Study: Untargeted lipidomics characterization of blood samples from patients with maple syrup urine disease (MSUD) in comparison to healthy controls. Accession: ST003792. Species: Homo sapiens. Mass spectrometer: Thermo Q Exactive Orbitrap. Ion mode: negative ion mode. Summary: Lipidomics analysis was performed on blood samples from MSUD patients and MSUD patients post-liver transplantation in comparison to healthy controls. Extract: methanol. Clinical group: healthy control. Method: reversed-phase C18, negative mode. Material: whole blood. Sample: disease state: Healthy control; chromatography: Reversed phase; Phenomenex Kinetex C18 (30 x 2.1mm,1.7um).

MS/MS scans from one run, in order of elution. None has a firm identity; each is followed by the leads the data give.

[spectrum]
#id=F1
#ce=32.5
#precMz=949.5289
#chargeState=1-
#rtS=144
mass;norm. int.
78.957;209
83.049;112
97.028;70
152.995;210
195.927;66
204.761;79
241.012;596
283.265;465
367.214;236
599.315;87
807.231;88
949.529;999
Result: Tentative composition C47H82O17P-. The call may need more than this one scan.

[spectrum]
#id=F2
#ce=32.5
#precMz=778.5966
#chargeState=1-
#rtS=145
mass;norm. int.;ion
224.069;86;C7H15NO5P-
255.233;816;C16H31O2-
283.264;999;C18H35O2-
508.341;244;
Result: Tentatively the lipid PC O-33:0 (C41H84NO7P, [M+HCOO]-).

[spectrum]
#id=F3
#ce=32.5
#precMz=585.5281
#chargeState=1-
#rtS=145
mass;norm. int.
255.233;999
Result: Formula candidates: C36H73O3S- (score 0.08, explains 52%). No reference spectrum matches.

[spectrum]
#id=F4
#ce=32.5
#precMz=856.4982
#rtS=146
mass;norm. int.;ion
78.957;697;
96.968;104;H2O4P-
152.995;838;C3H6O5P-
281.248;570;C18H33O2-
283.264;999;C18H35O2-
417.239;91;C21H38O6P-
419.258;208;C28H35O3-
437.264;86;
470.862;78;
769.467;324;
835.945;73;
Result: Tentative composition C44H75NO13P-.

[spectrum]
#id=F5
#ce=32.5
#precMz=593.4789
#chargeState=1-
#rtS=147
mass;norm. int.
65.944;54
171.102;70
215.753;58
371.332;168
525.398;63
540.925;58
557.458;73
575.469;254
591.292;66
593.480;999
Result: Tentative composition C36H65O6-.

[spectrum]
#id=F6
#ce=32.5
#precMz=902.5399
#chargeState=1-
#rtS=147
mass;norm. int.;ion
78.957;578;
96.968;50;
152.995;538;C3H6O5P-
255.232;53;C16H31O2-
283.264;999;C18H35O2-
395.244;76;
419.258;257;C28H35O3-
437.265;127;C21H42O7P-
531.236;75;C25H40O10P-
815.509;380;
Result: Probably PS 38:4;O2, C44H78NO12P, as [M+CH3COO]-.

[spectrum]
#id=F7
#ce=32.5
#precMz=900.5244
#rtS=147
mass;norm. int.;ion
69.966;41;
78.957;552;
96.968;85;
113.977;41;
152.995;593;C3H6O5P-
283.264;999;C18H35O2-
393.231;51;
419.257;200;C28H35O3-
437.266;119;C21H42O7P-
528.476;59;C35H62NO2-
529.214;51;
543.042;42;
658.638;55;
813.495;246;
Result: Tentative composition C46H79NO14P-.

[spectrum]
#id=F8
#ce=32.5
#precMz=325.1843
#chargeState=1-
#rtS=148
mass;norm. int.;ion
95.157;10;
125.886;10;
183.011;93;C8H7O3S-
287.546;11;
325.184;999;precursor
Result: Likely formula C18H30O3S ([M-H]-, ion C18H29O3S-). Likely class: Benzene and substituted derivatives. A better scan would help confirm this.
Ranked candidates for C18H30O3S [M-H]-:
4-dodecan-3-ylbenzenesulfonic acid, CCCCCCCCCC(CC)c1ccc(S(=O)(=O)O)cc1 0.16
4-dodecan-6-ylbenzenesulfonic acid, CCCCCCC(CCCCC)c1ccc(S(=O)(=O)O)cc1 0.11
4-dodecan-2-ylbenzenesulfonic acid, CCCCCCCCCCC(C)c1ccc(S(=O)(=O)O)cc1 0.06
Dodecylbenzenesulfonic acid, CCCCCCCCCCCCc1ccc(S(=O)(=O)O)cc1 0.05
none of these 0.62

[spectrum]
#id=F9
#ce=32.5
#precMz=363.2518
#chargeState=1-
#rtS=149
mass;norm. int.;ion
59.012;152;
281.248;999;C18H33O2- (C2H3NaO2 lost)
363.251;45;precursor
Result: Tentative composition C20H36NaO4-. This ion alone may not settle the call.

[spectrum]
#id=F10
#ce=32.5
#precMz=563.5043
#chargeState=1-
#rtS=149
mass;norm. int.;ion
281.248;999;C18H33O2-
Result: The ion is C36H67O4-. A better scan would help confirm this.

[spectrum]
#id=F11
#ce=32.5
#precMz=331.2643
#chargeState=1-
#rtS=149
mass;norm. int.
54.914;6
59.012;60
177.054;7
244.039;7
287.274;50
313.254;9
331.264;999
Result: Tentative composition C22H35O2-. A better scan would help confirm this.

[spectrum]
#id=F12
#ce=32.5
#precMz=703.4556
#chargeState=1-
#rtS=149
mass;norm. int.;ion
78.957;330;
152.995;481;C3H6O5P-
255.233;999;C16H31O2-
311.223;150;
391.225;107;C19H36O6P-
409.237;64;
Result: Tentatively the lipid PA 34:2;O2 (C37H69O10P, [M-H]-).

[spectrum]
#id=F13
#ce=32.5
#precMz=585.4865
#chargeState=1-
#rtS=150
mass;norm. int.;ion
255.233;165;C16H31O2-
281.248;999;C18H33O2-
585.490;102;precursor
Result: Likely FAHFA 36:1, CCCCCCCCC=CCCCCCCCC(=O)OC(CCCCCCCCC)CCCCCCCC(=O)O or a close isomer (C36H68O4, [M+Na-2H]-). This ion alone may not settle the call.

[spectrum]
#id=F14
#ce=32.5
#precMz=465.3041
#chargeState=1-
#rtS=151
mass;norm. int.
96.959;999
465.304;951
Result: Tentative composition C27H45O4S-. A better scan would help confirm this. Some main peaks are unassigned, so the spectrum may be mixed.

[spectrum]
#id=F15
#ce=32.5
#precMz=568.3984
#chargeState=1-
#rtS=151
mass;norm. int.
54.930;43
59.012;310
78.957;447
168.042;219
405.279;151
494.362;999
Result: Likely formula C26H56NO6P ([M+CH3COO]-, ion C28H59NO8P-).

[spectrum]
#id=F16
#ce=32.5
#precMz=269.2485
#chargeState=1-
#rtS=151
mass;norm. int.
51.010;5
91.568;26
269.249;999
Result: Tentative composition C17H33O2-. A better scan would help confirm this.

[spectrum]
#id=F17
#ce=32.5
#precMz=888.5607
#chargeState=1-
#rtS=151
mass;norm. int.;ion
78.957;576;
114.905;83;
119.084;74;
127.075;105;
130.086;75;C6H12NO2-
151.112;80;C10H15O-
152.995;280;C3H6O5P-
168.042;90;
194.162;85;
255.233;999;C16H31O2-
271.207;79;
278.202;77;
283.264;515;C18H35O2-
351.218;181;C23H29NO2-•
480.314;147;
536.099;82;
691.392;81;
801.517;253;
814.519;501;
Result: Likely formula C44H80NO11P ([M+CH3COO]-, ion C46H83NO13P-).
Ranked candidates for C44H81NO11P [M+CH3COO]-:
CCCCCCCCCCCCCCCC(=O)OCC(COP(=O)(O)OCC[N+](C)(C)C)OC(=O)CCCC=CCC(C=O)C(C=CC(O)CCCCC)C(C)=O 0.10
p-isopge2-pc, CCCCCCCCCCCCCCCC(=O)OCC(COP(=O)(O)OCC[N+](C)(C)C)OC(=O)CCCC=CCC1C(=O)CC(O)C1C=CC(O)CCCCC 0.06
none of these 0.84

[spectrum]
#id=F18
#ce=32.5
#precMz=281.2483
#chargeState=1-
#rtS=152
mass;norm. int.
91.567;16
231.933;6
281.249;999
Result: Tentative composition C18H33O2-. May be an in-source fragment.

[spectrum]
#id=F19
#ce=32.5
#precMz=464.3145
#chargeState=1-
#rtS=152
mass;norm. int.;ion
78.957;957;
140.010;588;C2H7NO4P-
152.995;59;C3H6O5P-
196.037;759;C5H11NO5P-
267.269;537;C18H35O-
403.262;67;
464.314;999;precursor
Result: The ion is C23H47NO6P-. Likely class: Glycerophospholipids.
